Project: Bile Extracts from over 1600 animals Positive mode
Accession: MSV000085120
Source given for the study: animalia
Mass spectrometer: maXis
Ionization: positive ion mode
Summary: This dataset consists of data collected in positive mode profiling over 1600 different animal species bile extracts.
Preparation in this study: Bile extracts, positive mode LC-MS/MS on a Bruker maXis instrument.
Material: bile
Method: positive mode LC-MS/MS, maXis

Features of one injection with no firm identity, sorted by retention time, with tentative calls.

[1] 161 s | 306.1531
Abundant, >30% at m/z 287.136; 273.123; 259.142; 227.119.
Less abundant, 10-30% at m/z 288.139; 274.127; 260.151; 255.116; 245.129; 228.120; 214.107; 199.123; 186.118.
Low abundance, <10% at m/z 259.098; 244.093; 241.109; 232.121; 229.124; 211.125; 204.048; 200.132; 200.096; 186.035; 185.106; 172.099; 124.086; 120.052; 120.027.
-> Best ion formula, uncertain: C13H24NO7+. This spectrum alone may not be enough to confirm it.

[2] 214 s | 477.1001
Abundant, >30% at m/z 301.069 [C16H13O6+].
Less abundant, 10-30% at m/z 302.070; 286.055.
Low abundance, <10% at m/z 470.528; 457.158; 428.197; 355.108; 330.147; 316.156; 304.081; 297.123; 287.177; 258.138; 249.163; 247.091; 241.048; 227.127; 226.062; 209.092; 127.034; 114.093; 96.089.
-> [M+H]+ of C22H20O12; a weak lead is Chrysoeriol glucuronide, COc1cc(-c2cc(=O)c3c(O)cc(OC4OC(C(=O)O)C(O)C(O)C4O)cc3o2)ccc1O or something close to it. Likely class: Flavonoids. This scan alone may not settle the call. Confidence 0.50.
Possible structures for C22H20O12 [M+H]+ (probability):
21% Chrysoeriol glucuronide, COc1cc(-c2cc(=O)c3c(O)cc(OC4OC(C(=O)O)C(O)C(O)C4O)cc3o2)ccc1O
14% Diosmetin 7-glucuronide, COc1ccc(-c2cc(=O)c3c(O)cc(OC4OC(C(=O)O)C(O)C(O)C4O)cc3o2)cc1O
65% something else

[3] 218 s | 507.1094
Abundant, >30% at m/z 331.080 [C17H15O7+].
Less abundant, 10-30% at m/z 332.083; 331.023.
Low abundance, <10% at m/z 505.160; 447.274; 380.126; 358.061; 333.102; 325.133; 319.142; 316.055; 315.045; 311.130; 304.162; 298.068; 286.117; 261.102; 255.111; 241.103; 230.116; 206.026; 185.084; 177.133; 177.034; 161.133 [C12H17+]; 145.148; 139.121; 115.079.
-> Best ion formula, uncertain: C23H23O13+. Likely class: Flavonoids. Confidence 0.52.

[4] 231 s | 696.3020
Abundant, >30% at m/z 484.246; 148.006 [C4H6NO3S+].
Less abundant, 10-30% at m/z 503.262; 502.266; 485.254; 464.265; 463.263; 359.235; 338.258; 337.254; 217.029; 199.025 [C5H11O6S+]; 126.021 [C2H8NO3S+].
Low abundance, <10% at m/z 536.236; 503.213; 486.255; 480.274; 462.269; 377.228; 363.123; 360.244; 319.232; 302.121; 296.097; 295.230; 217.157; 208.059; 150.001.
-> Best ion formula, uncertain: C32H51NNaO12S+. Likely class: Steroids and steroid derivatives. Confidence 0.56.

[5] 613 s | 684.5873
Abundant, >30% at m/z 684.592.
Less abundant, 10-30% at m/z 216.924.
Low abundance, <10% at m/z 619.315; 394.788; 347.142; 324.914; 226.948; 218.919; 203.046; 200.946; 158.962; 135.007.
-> Likely siloxane background ion. This scan alone may not settle the call. Confidence 0.92.

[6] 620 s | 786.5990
Abundant, >30% at m/z 184.074 [C5H15NO4P+].
Less abundant, 10-30% at m/z 226.951; 185.079.
Low abundance, <10% at m/z 146.981.
-> Best ion formula, uncertain: C44H85NO8P+. This scan alone may not settle the call. Confidence 0.73.

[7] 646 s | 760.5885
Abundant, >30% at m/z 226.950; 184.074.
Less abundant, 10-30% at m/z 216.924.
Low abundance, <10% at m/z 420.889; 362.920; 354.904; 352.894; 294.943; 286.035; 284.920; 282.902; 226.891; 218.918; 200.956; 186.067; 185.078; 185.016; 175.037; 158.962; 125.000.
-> Tentatively the lipid PC 34:1 (C42H82NO8P, [M+H]+). This scan alone may not settle the call. Confidence 0.67.

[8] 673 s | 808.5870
Abundant, >30% at m/z 808.585 [C46H83NO8P+ precursor]; 625.519; 226.955; 184.076 [C12H10NO+]; 146.983 [C4H4O4P+].
Less abundant, 10-30% at m/z 750.491; 749.506 [C43H74O8P+ (C3H9N lost)]; 627.520; 626.535; 604.508 [C34H71NO5P+]; 603.535 [C39H71O4+]; 465.227 [C24H36NO6P+•]; 200.957; 158.969 [CH4O7P+].
Low abundance, <10% at m/z 751.522 [C43H76O8P+ (C3H7N lost)]; 751.491; 626.432; 625.409; 604.549; 469.276; 465.195; 404.908; 362.920; 336.925; 270.985; 227.951; 226.904; 164.996 [C4H6O5P+].
-> Best ion formula, uncertain: C46H83NO8P+. Likely class: Glycerophospholipids. Confidence 0.59.
